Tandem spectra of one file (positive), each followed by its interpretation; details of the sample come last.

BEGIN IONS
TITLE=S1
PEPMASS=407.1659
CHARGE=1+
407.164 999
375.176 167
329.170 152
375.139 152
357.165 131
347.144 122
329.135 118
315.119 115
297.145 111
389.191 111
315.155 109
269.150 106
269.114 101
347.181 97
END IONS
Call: Neutral losses: CH4O to 375.139, C2H4O2 to 347.144. Peaks explained: 375.139 C20H23O7+, 347.144 C19H23O6+, 329.170 C20H25O4+, 329.135 C19H21O5+. The ion is C21H27O8+. Retention time: 7.6 min.

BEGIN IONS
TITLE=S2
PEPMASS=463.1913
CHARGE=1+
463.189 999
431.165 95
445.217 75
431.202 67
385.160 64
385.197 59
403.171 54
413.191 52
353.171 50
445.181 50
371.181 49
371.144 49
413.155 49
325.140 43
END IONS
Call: Neutral losses: H2O to 445.181, CH4O to 431.165, C2H4O2 to 403.171. Peaks explained: 431.165 C23H27O8+, 385.197 C23H29O5+, 385.160 C22H25O6+. C24H31O9+; most likely C24H30O9 as [M+H]+. No structure assigned. Retention time: 7.7 min.

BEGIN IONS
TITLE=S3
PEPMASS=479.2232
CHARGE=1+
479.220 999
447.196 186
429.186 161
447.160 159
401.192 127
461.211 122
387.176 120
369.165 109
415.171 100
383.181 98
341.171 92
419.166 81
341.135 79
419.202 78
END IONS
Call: Neutral losses: H2O to 461.211, CH4O to 447.196, C2H4O2 to 419.202. C25H35O9+; most likely C25H34O9 as [M+H]+. No structure assigned. Retention time: 7.7 min.

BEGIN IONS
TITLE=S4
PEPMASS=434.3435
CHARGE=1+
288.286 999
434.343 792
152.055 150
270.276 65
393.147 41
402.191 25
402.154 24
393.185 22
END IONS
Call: Neutral losses: C6H10O4 to 288.286. Tentative formulas, best first: C23H48NO6+, score 0.25. Retention time: 7.8 min.

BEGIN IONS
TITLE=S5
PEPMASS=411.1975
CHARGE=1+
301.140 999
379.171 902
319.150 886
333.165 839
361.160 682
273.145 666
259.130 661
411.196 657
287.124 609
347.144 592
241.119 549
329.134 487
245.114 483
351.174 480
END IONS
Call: Neutral losses: CH4O to 379.171. Main product ions: 379.171 C20H27O7+, 361.160 C20H25O6+, 333.165 C19H25O5+, 319.150 C18H23O5+, 301.140 C18H21O4+, 273.145 C17H21O3+. C21H31O8+; most likely C21H30O8 as [M+H]+. No structure assigned. Retention time: 7.9 min.

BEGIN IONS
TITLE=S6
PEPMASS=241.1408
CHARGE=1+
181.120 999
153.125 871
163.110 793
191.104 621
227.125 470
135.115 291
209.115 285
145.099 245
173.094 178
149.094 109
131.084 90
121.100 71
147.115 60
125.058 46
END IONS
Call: Neutral losses: CH4O to 209.115, C2H4O2 to 181.120. Peaks explained: 227.125 C12H19O4+, 191.104 C12H15O2+, 181.120 C11H17O2+, 163.110 C11H15O+, 153.125 C10H17O+, 135.115 C10H15+. C13H21O4+; most likely C13H20O4 as [M+H]+. No structure assigned. Retention time: 8.0 min.

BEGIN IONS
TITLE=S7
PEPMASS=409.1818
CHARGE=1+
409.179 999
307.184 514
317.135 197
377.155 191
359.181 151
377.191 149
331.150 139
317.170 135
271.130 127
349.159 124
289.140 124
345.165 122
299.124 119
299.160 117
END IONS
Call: Neutral losses: CH4O to 377.155, CH2O2 + H2O to 345.165. Assigned ions: 377.155 C20H25O7+, 331.150 C19H23O5+, 317.135 C18H21O5+. C21H29O8+; most likely C21H28O8 as [M+H]+. No structure assigned. Retention time: 8.2 min.

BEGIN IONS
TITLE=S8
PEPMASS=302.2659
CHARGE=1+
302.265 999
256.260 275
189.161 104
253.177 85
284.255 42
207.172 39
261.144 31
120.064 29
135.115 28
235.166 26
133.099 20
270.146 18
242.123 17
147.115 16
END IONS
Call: Neutral losses: H2O to 284.255, CH2O2 to 256.260. Peaks explained: 284.255 C17H34NO2+, 256.260 C16H34NO+, 189.161 C14H21+. Likely CCCCCCCCCCCCCNC(C(=O)O)C(C)O or a close isomer (C17H35NO3, [M+H]+). Class: Carboxylic acids and derivatives. Retention time: 8.4 min.
Ranked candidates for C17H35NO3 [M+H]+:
  CCCCCCCCCCCCCNC(C(=O)O)C(C)O: 0.35
  none of these: 0.65

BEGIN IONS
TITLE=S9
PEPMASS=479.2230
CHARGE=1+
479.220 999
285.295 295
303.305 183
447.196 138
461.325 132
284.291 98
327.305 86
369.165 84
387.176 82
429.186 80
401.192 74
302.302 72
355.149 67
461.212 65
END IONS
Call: Neutral losses: H2O to 461.212, CH4O to 447.196. Fragment formulas: 447.196 C24H31O8+, 369.165 C22H25O5+. Ion formula probably C25H35O9+. Retention time: 8.4 min.

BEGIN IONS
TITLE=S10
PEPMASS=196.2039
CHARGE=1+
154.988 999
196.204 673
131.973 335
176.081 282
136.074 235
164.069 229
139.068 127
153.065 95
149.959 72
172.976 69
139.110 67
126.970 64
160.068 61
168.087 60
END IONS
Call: Not annotated. Retention time: 8.7 min.

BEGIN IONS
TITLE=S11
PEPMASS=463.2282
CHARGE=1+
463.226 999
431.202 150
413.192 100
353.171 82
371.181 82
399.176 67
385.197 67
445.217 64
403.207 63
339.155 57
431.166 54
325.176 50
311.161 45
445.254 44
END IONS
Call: Neutral losses: H2O to 445.217, CH4O to 431.202, C2H4O2 to 403.207. Peaks explained: 431.202 C24H31O7+, 413.192 C24H29O6+. Ion formula probably C25H35O8+. Retention time: 8.7 min.

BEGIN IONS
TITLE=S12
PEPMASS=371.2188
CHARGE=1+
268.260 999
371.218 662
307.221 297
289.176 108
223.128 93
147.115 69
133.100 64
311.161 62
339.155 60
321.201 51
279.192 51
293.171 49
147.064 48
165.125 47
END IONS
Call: By mass alone: 147.115 C11H15+, 133.100 C10H13+. Retention time: 8.7 min.

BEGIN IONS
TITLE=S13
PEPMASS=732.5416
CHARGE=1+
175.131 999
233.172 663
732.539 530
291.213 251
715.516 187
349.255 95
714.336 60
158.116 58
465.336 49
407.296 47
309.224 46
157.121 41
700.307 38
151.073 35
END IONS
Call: By mass alone: 158.116 C8H16NO2+. Tentative formulas, best first: C40H75N3NaO7+, score 0.12. Retention time: 8.8 min.

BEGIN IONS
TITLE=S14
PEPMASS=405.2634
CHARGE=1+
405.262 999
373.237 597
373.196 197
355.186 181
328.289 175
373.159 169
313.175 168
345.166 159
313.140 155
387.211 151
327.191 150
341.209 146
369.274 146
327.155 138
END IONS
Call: Neutral losses: CH4O to 373.237. Retention time: 8.9 min.

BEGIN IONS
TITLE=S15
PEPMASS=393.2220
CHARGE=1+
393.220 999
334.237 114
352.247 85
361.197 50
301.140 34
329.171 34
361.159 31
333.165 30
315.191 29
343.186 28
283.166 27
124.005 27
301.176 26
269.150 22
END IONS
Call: Neutral losses: CH4O to 361.197. Retention time: 8.9 min.

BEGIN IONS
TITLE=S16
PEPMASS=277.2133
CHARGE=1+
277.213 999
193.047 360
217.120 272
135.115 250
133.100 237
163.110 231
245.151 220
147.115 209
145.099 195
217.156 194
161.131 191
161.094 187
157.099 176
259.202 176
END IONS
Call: Neutral losses: H2O to 259.202. Fragment formulas: 135.115 C10H15+, 133.100 C10H13+. The ion is C18H29O2+. Retention time: 8.9 min.

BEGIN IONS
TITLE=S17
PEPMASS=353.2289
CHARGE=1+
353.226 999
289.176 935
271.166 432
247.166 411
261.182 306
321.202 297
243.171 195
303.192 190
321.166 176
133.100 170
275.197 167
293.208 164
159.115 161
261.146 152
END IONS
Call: Neutral losses: CH4O to 321.202, C2H4O2 to 293.208. Tentative formulas, best first: C20H33O5+, score 0.67. Under C20H33O5+: assigned ions: 289.176 C18H25O3+, 271.166 C18H23O2+. Retention time: 9.1 min.

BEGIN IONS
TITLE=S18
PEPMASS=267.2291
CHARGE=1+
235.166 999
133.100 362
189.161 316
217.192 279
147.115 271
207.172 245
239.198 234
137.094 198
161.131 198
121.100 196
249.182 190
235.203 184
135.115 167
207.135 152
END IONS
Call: Neutral losses: C2H4 to 239.198, CH4O to 235.203. Peaks explained: 217.192 C16H25+, 189.161 C14H21+, 133.100 C10H13+. The ion is C17H31O2+. Retention time: 9.1 min.

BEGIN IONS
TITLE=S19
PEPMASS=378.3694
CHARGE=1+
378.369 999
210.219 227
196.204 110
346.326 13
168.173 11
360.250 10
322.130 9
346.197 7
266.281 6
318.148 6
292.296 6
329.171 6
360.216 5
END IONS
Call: Tentative formulas, best first: C25H48NO+, score 0.88. If right, neutral C25H47NO, [M+H]+. Retention time: 9.2 min.

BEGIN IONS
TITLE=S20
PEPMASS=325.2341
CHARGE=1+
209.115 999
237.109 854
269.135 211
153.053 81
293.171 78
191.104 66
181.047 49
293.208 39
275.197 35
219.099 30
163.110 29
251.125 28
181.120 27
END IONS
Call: Assigned ions: 209.115 C12H17O3+, 153.053 C8H9O3+. C19H33O4+; most likely C19H32O4 as [M+H]+. No structure assigned. Some main peaks are unassigned, so the spectrum may be mixed. Retention time: 9.2 min.

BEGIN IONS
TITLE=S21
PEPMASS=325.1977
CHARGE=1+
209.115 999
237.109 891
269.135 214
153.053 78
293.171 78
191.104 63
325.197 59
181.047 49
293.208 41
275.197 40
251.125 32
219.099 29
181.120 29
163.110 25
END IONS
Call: Neutral losses: C4H8 to 269.135. Main product ions: 269.135 C14H21O5+, 237.109 C13H17O4+, 209.115 C12H17O3+, 153.053 C8H9O3+. C18H29O5+; most likely C18H28O5 as [M+H]+. No structure assigned. Retention time: 9.2 min.

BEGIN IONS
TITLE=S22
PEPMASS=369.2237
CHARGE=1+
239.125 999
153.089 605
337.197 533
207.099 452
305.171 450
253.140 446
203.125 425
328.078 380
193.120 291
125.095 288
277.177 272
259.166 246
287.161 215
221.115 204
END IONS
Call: Neutral losses: CH4O to 337.197. Fragment formulas: 337.197 C19H29O5+, 239.125 C13H19O4+, 207.099 C12H15O3+, 153.089 C9H13O2+. C20H33O6+; most likely C20H32O6 as [M+H]+. No structure assigned. Retention time: 9.3 min.

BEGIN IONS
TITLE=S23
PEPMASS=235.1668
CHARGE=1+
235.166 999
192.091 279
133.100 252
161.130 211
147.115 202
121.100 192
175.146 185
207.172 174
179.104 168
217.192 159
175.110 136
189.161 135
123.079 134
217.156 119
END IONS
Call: Neutral losses: CO to 207.172, CH2O2 to 189.161, C4H8 to 179.104, C2H4O2 to 175.146. Assigned ions: 207.172 C14H23O+, 175.146 C13H19+, 161.130 C12H17+, 147.115 C11H15+, 133.100 C10H13+, 121.100 C9H13+. The ion is C15H23O2+. Retention time: 9.6 min.

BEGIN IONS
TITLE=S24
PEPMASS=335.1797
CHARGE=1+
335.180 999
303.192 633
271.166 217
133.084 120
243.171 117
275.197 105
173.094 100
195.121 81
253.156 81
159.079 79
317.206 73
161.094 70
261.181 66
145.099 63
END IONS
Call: Ion formula probably C17H28NaO5+. Another ion of the same compound would help confirm this. Retention time: 9.6 min.

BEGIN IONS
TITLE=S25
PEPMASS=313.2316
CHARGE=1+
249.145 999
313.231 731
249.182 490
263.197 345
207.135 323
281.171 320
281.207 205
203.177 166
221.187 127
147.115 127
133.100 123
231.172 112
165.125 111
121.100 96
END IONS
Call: No confident match or formula. Retention time: 9.7 min.

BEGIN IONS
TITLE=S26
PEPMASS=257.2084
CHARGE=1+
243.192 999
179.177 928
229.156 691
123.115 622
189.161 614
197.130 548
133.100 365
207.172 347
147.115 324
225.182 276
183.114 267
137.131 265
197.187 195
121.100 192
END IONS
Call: Neutral losses: CH4O to 225.182, C2H4O2 to 197.187. Fragments: 243.192 C14H27O3+, 189.161 C14H21+, 179.177 C13H23+, 123.115 C9H15+. C15H29O3+; most likely C15H28O3 as [M+H]+. No structure assigned. Retention time: 9.7 min.

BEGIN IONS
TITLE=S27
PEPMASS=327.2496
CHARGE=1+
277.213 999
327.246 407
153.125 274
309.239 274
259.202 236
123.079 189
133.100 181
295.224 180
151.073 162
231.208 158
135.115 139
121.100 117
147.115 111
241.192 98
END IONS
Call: Neutral losses: H2O to 309.239, CH4O to 295.224. C19H35O4+; most likely C19H34O4 as [M+H]+. No structure assigned. This scan alone may not settle the call. Retention time: 9.8 min.

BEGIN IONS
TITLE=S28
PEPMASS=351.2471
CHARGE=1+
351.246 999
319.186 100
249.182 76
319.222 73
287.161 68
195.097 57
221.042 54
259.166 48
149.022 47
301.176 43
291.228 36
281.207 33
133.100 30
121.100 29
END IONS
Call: By mass alone: 133.100 C10H13+, 121.100 C9H13+. Retention time: 10.0 min.

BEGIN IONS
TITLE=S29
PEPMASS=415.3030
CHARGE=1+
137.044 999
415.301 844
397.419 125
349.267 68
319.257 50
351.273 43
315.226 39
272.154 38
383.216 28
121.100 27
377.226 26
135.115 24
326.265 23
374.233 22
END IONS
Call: By mass alone: 137.044 C5H5N4O+. Tentative formulas, best first: C24H39N4O2+, score 0.21. Retention time: 10.2 min.

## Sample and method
Instrument: Orbitrap Fusion
Preparation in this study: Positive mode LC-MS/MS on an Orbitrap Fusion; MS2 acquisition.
Sample metadata: method: positive mode, MS2, Orbitrap Fusion
Study: DOM Interlab-LCMS 2021 - lab20
